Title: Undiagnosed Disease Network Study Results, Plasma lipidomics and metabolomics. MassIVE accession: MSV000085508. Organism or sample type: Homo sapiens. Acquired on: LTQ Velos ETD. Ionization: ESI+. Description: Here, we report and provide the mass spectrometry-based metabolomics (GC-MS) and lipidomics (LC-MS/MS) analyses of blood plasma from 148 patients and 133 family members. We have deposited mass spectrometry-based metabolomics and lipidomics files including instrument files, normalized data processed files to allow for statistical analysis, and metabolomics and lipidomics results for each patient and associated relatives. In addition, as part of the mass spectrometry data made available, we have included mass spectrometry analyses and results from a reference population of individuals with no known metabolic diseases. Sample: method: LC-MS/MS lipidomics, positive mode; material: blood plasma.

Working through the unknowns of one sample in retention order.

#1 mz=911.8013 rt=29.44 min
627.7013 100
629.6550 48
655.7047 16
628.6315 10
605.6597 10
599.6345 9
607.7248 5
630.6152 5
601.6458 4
The ion is C57H108NaO6+. A better scan would help confirm this.

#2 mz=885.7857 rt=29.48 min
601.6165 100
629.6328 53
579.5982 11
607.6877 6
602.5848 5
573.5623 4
The ion is C55H106NaO6+. A better scan would help confirm this.

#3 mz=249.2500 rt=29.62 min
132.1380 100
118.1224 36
Not annotated.

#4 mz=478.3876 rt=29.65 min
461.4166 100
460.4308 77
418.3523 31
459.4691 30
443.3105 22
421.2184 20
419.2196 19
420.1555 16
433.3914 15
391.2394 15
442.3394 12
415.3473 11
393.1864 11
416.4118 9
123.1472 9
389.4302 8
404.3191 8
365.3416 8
Best ion formula, uncertain: C29H52NO4+. A better scan would help confirm this.

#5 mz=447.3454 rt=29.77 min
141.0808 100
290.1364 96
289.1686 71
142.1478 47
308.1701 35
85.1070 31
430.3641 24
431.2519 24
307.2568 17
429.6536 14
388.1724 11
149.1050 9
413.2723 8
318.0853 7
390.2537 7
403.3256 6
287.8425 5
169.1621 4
Best ion formula, uncertain: C28H47O4+. A better scan would help confirm this. Much of the strong signal is not assigned to this ion.

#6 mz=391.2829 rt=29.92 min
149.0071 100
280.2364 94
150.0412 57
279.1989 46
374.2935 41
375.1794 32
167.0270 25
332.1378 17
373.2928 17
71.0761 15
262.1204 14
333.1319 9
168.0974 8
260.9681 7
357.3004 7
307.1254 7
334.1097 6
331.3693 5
The ion is C24H39O4+. A better scan would help confirm this. Much of the strong signal is not assigned to this ion.

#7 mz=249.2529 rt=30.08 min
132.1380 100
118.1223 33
Small ions: 132.1380 C7H18NO+, 118.1223 C6H16NO+.

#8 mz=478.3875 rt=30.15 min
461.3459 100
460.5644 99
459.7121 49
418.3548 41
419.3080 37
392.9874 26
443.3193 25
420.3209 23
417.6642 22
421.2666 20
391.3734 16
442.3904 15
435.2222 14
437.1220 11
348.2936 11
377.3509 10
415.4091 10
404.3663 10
Best ion formula, uncertain: C29H52NO4+.

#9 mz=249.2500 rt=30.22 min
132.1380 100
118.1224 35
Not annotated.

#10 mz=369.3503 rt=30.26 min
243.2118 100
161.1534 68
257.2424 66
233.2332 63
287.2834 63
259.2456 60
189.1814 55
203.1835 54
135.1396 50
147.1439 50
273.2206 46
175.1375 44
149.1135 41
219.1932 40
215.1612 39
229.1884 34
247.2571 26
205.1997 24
The ion is C27H45+. A better scan would help confirm this. Much of the strong signal is not assigned to this ion.

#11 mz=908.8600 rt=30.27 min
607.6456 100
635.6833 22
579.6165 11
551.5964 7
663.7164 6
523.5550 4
The ion is C57H114NO6+.

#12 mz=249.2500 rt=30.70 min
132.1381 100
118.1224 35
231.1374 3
Unknown.

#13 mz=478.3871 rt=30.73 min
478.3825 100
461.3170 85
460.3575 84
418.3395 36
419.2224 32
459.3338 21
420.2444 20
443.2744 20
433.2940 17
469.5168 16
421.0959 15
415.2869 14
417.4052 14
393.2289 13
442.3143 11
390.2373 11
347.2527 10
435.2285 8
Best ion formula, uncertain: C29H52NO4+. A better scan would help confirm this.

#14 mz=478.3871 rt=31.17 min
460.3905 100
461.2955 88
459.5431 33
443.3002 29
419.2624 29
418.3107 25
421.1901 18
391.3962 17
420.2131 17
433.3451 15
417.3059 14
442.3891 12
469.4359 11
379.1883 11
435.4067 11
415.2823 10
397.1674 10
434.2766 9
Best ion formula, uncertain: C29H52NO4+. A better scan would help confirm this.

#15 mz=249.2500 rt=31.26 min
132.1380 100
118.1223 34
Unassigned.

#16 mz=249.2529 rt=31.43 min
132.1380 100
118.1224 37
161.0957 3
Small ions: 132.1380 C7H18NO+, 118.1224 C6H16NO+.

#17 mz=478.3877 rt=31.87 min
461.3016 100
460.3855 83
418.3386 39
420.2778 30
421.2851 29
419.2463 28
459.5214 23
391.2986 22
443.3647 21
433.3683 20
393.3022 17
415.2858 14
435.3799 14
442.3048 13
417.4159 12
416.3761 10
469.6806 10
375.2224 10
Best ion formula, uncertain: C29H52NO4+.

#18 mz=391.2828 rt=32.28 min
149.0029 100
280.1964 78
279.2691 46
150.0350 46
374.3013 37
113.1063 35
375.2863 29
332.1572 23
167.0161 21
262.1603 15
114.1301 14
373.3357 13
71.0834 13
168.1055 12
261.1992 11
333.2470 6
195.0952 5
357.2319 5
Best ion formula, uncertain: C24H39O4+. A better scan would help confirm this. Much of the strong signal is not assigned to this ion.

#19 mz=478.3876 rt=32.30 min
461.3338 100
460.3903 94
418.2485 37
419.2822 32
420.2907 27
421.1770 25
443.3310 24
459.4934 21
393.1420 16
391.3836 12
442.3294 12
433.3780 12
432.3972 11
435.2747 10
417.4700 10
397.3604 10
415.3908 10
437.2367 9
Best ion formula, uncertain: C29H52NO4+. A better scan would help confirm this.

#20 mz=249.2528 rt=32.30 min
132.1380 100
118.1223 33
Small ions: 132.1380 C7H18NO+, 118.1223 C6H16NO+.

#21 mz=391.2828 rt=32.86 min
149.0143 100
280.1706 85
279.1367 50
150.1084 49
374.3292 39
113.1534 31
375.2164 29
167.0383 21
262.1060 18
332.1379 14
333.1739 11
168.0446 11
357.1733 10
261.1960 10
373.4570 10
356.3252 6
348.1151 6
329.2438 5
Best ion formula, uncertain: C24H39O4+. Much of the strong signal is not assigned to this ion.

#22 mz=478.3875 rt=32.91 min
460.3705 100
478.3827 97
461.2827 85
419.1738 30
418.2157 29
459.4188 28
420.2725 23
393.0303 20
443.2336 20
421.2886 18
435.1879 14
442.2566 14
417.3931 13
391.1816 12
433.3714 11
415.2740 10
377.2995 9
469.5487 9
Best ion formula, uncertain: C29H52NO4+. A better scan would help confirm this.

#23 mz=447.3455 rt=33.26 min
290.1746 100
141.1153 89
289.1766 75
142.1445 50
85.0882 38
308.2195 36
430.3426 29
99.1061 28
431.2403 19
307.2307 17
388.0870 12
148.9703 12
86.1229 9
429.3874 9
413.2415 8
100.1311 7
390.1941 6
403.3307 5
Best ion formula, uncertain: C28H47O4+. Much of the strong signal is not assigned to this ion.

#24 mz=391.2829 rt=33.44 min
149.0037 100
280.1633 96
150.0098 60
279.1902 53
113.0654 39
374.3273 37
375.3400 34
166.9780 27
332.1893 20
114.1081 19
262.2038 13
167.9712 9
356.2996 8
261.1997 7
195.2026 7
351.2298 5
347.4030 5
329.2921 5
Best ion formula, uncertain: C24H39O4+. Much of the strong signal is not assigned to this ion.

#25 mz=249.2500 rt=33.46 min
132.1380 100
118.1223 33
Not annotated.
